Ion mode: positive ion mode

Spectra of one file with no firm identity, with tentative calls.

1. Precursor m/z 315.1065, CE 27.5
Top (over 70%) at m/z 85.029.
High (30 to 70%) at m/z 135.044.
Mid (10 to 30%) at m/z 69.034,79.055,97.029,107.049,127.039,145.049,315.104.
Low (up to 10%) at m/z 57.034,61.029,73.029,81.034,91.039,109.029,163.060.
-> [M+H]+ of C14H18O8; a weak lead is Mandelic acid O-Glucopyranoside, O=C(O)C(OC1OC(CO)C(O)C(O)C1O)c1ccccc1 or something close to it. Likely class: Organooxygen compounds.
Candidates for C14H18O8 [M+H]+, with the chance of each: Mandelic acid O-Glucopyranoside, O=C(O)C(OC1OC(CO)C(O)C(O)C1O)c1ccccc1 (53%); O=C(O)c1ccccc1COC1OC(CO)C(O)C(O)C1O (4%); not listed (43%)
Annotated peaks: 315.104: C14H19O8+ (precursor); 163.060: C6H11O5+; 145.049: C6H9O4+; 135.044: C8H7O2+; 127.039: C6H7O3+; 109.029: C6H5O2+; 107.049: C7H7O+; 97.029: C5H5O2+; 91.039: C3H7O3+; 85.029: C4H5O2+; 81.034: C5H5O+; 79.055: C6H7+; 73.029: C3H5O2+; 69.034: C4H5O+; 61.029: C2H5O2+; 57.034: C3H5O+

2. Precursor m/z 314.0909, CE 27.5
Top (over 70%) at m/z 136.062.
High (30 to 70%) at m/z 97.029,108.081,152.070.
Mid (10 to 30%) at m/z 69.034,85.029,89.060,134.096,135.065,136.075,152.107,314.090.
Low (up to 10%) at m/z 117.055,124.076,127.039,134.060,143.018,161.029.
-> Best ion formula, uncertain: C11H16N5O4S+.
Candidates for C11H15N5O4S [M+H]+, with the chance of each: 5'-Deoxy-5'-(methylsulfinyl)adenosine, C[S+]([O-])CC1OC(n2cnc3c(N)ncnc32)C(O)C1O (24%); not listed (76%)
Annotated peaks: 314.090: C11H16N5O4S+ (precursor); 152.107: C9H14NO+; 152.070: C8H10NO2+; 136.075: C8H10NO+; 136.062: C5H6N5+; 135.065: C5H11O4+; 134.096: C9H12N+; 134.060: C8H8NO+; 127.039: C6H7O3+; 124.076: C7H10NO+; 117.055: C5H9O3+; 108.081: C7H10N+; 97.029: C5H5O2+; 89.060: C4H9O2+; 85.029: C4H5O2+; 69.034: C4H5O+

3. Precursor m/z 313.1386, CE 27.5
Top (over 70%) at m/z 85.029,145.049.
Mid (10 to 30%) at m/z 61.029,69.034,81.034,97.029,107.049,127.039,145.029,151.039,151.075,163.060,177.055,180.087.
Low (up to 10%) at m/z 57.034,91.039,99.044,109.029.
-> Likely Prulaurasin, N#CC(OC1OC(CO)C(O)C(O)C1O)c1ccccc1 or a close isomer (C14H17NO6, [M+NH4]+). Likely class: Organooxygen compounds.
Candidates for C14H17NO6 [M+NH4]+, with the chance of each: Prulaurasin, N#CC(OC1OC(CO)C(O)C(O)C1O)c1ccccc1 (79%); [C-]#[N+]C(OC1OC(CO)C(O)C(O)C1O)c1ccccc1 (5%); N#CCc1ccc(OC2OC(CO)C(O)C(O)C2O)cc1 (4%); not listed (12%)
Annotated peaks: 180.087: C6H14NO5+; 177.055: C10H9O3+; 163.060: C6H11O5+; 151.075: C9H11O2+; 151.039: C8H7O3+; 145.049: C6H9O4+; 145.029: C9H5O2+; 127.039: C6H7O3+; 109.029: C6H5O2+; 107.049: C7H7O+; 99.044: C5H7O2+; 97.029: C5H5O2+; 91.039: C3H7O3+; 85.029: C4H5O2+; 81.034: C5H5O+; 69.034: C4H5O+; 61.029: C2H5O2+; 57.034: C3H5O+

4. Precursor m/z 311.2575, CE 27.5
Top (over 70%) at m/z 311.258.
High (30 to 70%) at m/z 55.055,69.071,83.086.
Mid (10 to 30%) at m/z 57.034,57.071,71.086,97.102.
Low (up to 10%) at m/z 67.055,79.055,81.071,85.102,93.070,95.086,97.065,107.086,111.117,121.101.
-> Tentatively the lipid MG 16:1 (C19H36O4, [M+H-H2O]+).
Annotated peaks: 311.258: C19H35O3+ (precursor); 121.101: C9H13+; 111.117: C8H15+; 107.086: C8H11+; 97.102: C7H13+; 97.065: C6H9O+; 95.086: C7H11+; 93.070: C7H9+; 85.102: C6H13+; 83.086: C6H11+; 81.071: C6H9+; 79.055: C6H7+; 71.086: C5H11+; 69.071: C5H9+; 67.055: C5H7+; 57.071: C4H9+; 57.034: C3H5O+; 55.055: C4H7+

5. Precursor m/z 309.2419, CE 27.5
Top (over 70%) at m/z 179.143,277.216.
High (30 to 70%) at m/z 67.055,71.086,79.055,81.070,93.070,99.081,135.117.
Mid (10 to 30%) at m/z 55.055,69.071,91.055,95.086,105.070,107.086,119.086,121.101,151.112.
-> Tentatively the lipid FA 18:3;O methyl ester (C19H32O3, [M+H]+).
Annotated peaks: 277.216: C18H29O2+ (CH4O lost); 179.143: C12H19O+; 151.112: C10H15O+; 135.117: C10H15+; 121.101: C9H13+; 119.086: C9H11+; 107.086: C8H11+; 105.070: C8H9+; 99.081: C6H11O+; 95.086: C7H11+; 93.070: C7H9+; 91.055: C7H7+; 81.070: C6H9+; 79.055: C6H7+; 71.086: C5H11+; 69.071: C5H9+; 67.055: C5H7+; 55.055: C4H7+

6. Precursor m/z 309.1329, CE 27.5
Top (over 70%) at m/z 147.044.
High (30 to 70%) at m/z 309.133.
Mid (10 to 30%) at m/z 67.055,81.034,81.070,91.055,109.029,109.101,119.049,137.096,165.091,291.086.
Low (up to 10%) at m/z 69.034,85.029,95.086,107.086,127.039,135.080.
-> Best ion formula, uncertain: C16H21O6+.
Annotated peaks: 309.133: C16H21O6+ (precursor); 165.091: C10H13O2+; 147.044: C9H7O2+; 137.096: C9H13O+; 135.080: C9H11O+; 127.039: C6H7O3+; 119.049: C8H7O+; 109.101: C8H13+; 109.029: C6H5O2+; 107.086: C8H11+; 95.086: C7H11+; 91.055: C7H7+; 85.029: C4H5O2+; 81.070: C6H9+; 81.034: C5H5O+; 69.034: C4H5O+; 67.055: C5H7+

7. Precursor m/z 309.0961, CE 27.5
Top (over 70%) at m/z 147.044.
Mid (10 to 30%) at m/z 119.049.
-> [M+H-H2O]+ of C15H18O8; a weak lead is O=C(C=Cc1ccc(O)cc1)OC1C(O)OC(CO)C(O)C1O or something close to it. Likely class: Cinnamic acids and derivatives.
Annotated peaks: 147.044: C9H7O2+; 119.049: C8H7O+

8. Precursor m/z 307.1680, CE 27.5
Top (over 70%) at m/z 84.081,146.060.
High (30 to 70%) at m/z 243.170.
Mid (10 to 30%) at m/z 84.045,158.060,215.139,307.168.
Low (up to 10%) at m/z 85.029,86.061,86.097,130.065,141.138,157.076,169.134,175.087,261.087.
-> Tentative formulas, best first: C13H27N2O4S+ (score 0.53, explains 94%). The first would be C13H26N2O4S as [M+H]+. Under C13H27N2O4S+: peaks explained: 243.170 C12H23N2O3+, 215.139 C10H19N2O3+, 175.087 C10H11N2O+, 169.134 C9H17N2O+, 158.060 C10H8NO+, 157.076 C10H9N2+, 146.060 C9H8NO+, 141.138 C8H17N2+, 130.065 C9H8N+, 86.097 C5H12N+, 86.061 C4H8NO+, 85.029 C4H5O2+, 84.081 C5H10N+, 84.045 C4H6NO+.

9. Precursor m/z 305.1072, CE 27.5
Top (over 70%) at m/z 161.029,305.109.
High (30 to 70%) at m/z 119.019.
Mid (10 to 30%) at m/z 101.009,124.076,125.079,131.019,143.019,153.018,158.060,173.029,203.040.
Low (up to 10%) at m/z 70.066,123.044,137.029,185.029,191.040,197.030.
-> Small ions: 124.076 C7H10NO+, 123.044 C7H7O2+, 70.066 C4H8N+.

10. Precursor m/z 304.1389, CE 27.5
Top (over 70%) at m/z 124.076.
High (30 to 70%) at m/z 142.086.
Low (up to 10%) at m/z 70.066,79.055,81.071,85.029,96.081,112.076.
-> Likely formula C13H21NO7 ([M+H]+, ion C13H22NO7+).
Annotated peaks: 142.086: C7H12NO2+; 124.076: C7H10NO+; 112.076: C6H10NO+; 96.081: C6H10N+; 85.029: C4H5O2+; 81.071: C6H9+; 79.055: C6H7+; 70.066: C4H8N+

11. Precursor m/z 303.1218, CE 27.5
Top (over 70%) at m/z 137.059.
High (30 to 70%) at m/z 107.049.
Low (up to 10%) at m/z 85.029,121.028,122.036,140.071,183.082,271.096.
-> Likely formula C17H18O5 ([M+H]+, ion C17H19O5+).
Candidates for C17H18O5 [M+H]+, with the chance of each: COc1cc(COC(=O)CCc2ccc(O)cc2)ccc1O (in silico) (13%); not listed (87%)
Annotated peaks: 271.096: C16H15O4+ (CH4O lost); 137.059: C8H9O2+; 121.028: C7H5O2+; 107.049: C7H7O+; 85.029: C4H5O2+

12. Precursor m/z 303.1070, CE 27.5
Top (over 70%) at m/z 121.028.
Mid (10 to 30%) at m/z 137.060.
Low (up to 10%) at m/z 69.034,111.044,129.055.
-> [M+H]+ of C13H18O8; best candidate, uncertain: 2,3,4,5,6-pentahydroxyhexyl 2-hydroxybenzoate, O=C(OCC(O)C(O)C(O)C(O)CO)c1ccccc1O. Likely class: Benzene and substituted derivatives.
Candidates for C13H18O8 [M+H]+, with the chance of each: 2,3,4,5,6-pentahydroxyhexyl 2-hydroxybenzoate, O=C(OCC(O)C(O)C(O)C(O)CO)c1ccccc1O (67%); O=C(OCC(O)C(O)C(O)C(O)CO)c1ccc(O)cc1 (6%); not listed (27%)
Annotated peaks: 137.060: C8H9O2+; 129.055: C6H9O3+; 121.028: C7H5O2+; 111.044: C6H7O2+; 69.034: C4H5O+

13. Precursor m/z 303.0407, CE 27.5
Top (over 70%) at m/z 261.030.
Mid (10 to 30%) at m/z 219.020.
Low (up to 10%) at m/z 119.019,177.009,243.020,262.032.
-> Precursor loses C2H2O to 261.030. Tentative formulas, best first: C12H12N2NaO4S+ (score 0.10, explains 67%).

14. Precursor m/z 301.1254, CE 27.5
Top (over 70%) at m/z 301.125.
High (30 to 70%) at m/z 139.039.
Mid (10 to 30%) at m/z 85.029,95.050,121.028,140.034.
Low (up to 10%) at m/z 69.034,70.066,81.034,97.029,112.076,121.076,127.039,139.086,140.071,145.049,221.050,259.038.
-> Small ions: 140.071 C7H10NO2+, 140.034 C6H6NO3+, 121.076 C7H9N2+, 112.076 C6H10NO+, 97.029 C5H5O2+, 95.050 C6H7O+, 85.029 C4H5O2+, 81.034 C5H5O+, 70.066 C4H8N+, 69.034 C4H5O+.

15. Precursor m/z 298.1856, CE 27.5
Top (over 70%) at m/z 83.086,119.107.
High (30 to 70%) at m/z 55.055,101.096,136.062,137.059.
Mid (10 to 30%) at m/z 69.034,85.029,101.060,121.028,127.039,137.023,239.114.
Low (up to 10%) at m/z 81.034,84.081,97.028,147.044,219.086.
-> Best ion formula, uncertain: C12H28NO7+.
Annotated peaks: 239.114: C9H19O7+ (C3H9N lost); 147.044: C9H7O2+; 137.059: C8H9O2+; 137.023: C7H5O3+; 127.039: C6H7O3+; 121.028: C7H5O2+; 119.107: C6H15O2+; 101.096: C6H13O+; 101.060: C5H9O2+; 97.028: C5H5O2+; 85.029: C4H5O2+; 83.086: C6H11+; 81.034: C5H5O+; 69.034: C4H5O+; 55.055: C4H7+
